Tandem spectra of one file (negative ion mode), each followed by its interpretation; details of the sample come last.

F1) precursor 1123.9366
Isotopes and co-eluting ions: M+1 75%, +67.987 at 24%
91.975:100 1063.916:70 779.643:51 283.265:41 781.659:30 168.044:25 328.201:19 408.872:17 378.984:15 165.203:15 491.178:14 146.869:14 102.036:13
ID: Neutral losses: C2H4O2 to 1063.916. Low-mass fragments fit 102.036 C7H4N-. Formula: undetermined. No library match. RT 1266 s. Energy setting: 27.5.

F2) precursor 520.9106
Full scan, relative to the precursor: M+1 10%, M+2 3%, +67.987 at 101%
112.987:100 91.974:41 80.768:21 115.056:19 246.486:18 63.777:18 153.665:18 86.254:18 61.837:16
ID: Likely inorganic or metal-containing ion. A better scan would help confirm this. RT 1199 s. Energy setting: 27.5.

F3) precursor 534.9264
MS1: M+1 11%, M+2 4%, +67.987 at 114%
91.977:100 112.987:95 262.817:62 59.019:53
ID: Likely inorganic or metal-containing ion. RT 1239 s. Energy setting: 27.5.

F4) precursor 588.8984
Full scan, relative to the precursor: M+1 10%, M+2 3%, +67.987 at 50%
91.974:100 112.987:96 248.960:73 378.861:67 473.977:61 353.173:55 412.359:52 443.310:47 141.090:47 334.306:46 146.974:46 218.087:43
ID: Likely inorganic or metal-containing ion. A better scan would help confirm this. RT 1215 s. Energy setting: 27.5.

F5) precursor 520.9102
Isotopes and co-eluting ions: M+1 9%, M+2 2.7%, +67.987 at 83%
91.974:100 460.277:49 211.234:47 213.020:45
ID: Likely inorganic or metal-containing ion. A better scan would help confirm this. RT 1263 s. Energy setting: 27.5.

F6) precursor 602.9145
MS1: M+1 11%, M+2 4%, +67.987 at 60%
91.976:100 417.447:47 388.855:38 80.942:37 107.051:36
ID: Likely inorganic or metal-containing ion. RT 1196 s. Energy setting: 27.5.

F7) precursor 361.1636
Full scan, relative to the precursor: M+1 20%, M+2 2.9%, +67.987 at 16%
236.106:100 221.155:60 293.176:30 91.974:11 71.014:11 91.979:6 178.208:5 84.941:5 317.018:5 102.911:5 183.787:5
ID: Low-mass fragments fit 71.014 C3H3O2-. Tentative formulas, best first: C20H25O6- (61% of fragment height). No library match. RT 1302 s. Energy setting: 27.5.

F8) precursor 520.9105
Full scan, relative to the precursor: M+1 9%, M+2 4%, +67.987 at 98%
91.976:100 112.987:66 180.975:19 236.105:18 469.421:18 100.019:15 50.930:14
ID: Likely inorganic or metal-containing ion. RT 1241 s. Energy setting: 27.5.

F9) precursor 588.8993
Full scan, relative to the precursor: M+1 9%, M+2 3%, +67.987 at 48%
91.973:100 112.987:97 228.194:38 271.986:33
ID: Likely inorganic or metal-containing ion. RT 1193 s. Energy setting: 27.5.

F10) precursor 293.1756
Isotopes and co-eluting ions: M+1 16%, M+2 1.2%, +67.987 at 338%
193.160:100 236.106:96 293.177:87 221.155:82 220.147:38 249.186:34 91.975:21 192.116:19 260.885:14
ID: [M-H]- of C17H26O4; probably CC(C)(C)C1=CC(O)(CCC(=O)O)C=C(C(C)(C)C)C1=O or a near isomer. Class: Prenol lipids. RT 1249 s. Energy setting: 27.5.
Chance of each structure for C17H26O4 [M-H]-: CC(C)(C)C1=CC(O)(CCC(=O)O)C=C(C(C)(C)C)C1=O: 44%; other: 56%
Annotated peaks: 193.160 C13H21O- (C4H4O3 lost); 221.155 C14H21O2- (C3H4O2 lost); 249.186 C16H25O2- (CO2 lost); 293.177 C17H25O4- (precursor)

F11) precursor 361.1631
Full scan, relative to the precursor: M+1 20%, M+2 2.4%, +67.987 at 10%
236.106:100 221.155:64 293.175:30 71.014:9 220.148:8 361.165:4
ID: Likely CC(C)(C)C1=CC(O)(CCC(=O)O)C=C(C(C)(C)C)C1=O (C17H26O4, [M-H+HCOONa]-). Class: Prenol lipids. This ion alone may not settle the call. RT 1252 s. Energy setting: 27.5.
Annotated peaks: 71.014 C3H3O2-; 361.165 C18H26NaO6- (precursor)

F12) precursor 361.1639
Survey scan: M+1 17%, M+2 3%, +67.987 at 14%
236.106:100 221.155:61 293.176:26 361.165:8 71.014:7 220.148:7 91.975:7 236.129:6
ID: Tentative formulas, best first: C20H25O6- (86% of fragment height). If right, neutral C20H26O6, [M-H]-. If C20H25O6-: peaks explained: 221.155 C14H21O2-, 71.014 C3H3O2-. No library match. RT 1209 s. Energy setting: 27.5.

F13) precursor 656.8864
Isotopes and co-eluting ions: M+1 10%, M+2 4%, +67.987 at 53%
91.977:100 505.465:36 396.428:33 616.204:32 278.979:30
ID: Likely inorganic or metal-containing ion. A better scan would help confirm this. RT 1260 s. Energy setting: 27.5.

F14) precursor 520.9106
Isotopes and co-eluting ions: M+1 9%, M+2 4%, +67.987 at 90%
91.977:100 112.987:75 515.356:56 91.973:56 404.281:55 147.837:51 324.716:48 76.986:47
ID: Likely inorganic or metal-containing ion. RT 1220 s. Energy setting: 27.5.

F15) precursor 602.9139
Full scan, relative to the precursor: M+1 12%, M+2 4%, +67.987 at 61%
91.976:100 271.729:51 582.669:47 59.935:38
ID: Likely inorganic or metal-containing ion. RT 1217 s. Energy setting: 27.5.

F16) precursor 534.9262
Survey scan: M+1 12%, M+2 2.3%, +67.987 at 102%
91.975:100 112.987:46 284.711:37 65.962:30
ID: Likely inorganic or metal-containing ion. RT 1218 s. Energy setting: 27.5.

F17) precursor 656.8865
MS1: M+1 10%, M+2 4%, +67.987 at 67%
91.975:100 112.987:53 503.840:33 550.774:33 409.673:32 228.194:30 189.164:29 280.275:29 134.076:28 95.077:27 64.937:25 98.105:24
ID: Likely inorganic or metal-containing ion. A better scan would help confirm this. RT 1233 s. Energy setting: 27.5.

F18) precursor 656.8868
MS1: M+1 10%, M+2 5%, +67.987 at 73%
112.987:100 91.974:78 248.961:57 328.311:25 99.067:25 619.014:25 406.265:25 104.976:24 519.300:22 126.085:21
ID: Likely inorganic or metal-containing ion. A better scan would help confirm this. RT 1207 s. Energy setting: 27.5.

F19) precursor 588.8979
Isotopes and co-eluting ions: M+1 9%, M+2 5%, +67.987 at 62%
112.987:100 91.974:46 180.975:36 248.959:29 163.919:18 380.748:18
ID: Likely inorganic or metal-containing ion. RT 1258 s. Energy setting: 27.5.

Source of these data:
Organism: Mus musculus
Acquired on: Thermo Q Exactive Orbitrap
Study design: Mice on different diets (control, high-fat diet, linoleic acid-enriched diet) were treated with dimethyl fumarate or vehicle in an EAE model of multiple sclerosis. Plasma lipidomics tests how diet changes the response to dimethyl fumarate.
Medium: high-fat diet
Material: blood plasma
Treatment: dimethyl fumarate
Sample metadata: chromatography: Reversed phase; Thermo Acclaim C30 (150 x 2.1mm,3um); sample source: Plasma
Data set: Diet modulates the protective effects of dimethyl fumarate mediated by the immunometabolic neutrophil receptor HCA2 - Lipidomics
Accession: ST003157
